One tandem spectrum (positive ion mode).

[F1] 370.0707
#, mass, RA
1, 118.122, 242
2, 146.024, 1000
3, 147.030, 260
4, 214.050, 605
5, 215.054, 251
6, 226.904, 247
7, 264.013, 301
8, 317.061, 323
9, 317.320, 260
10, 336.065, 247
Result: Fragments with one fitting formula: 118.122 C6H16NO+. Formula candidates: C14H16N3O7S+, score 0.29. It comes off at 4.8 min.

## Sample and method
MS platform: maXis
Run details: run type: standard; material: natural product library compound MLS001159063; method: Bruker maXis qTOF, positive ESI, C18 reversed phase LC-MS/MS
Project: NIH Natural Products Library
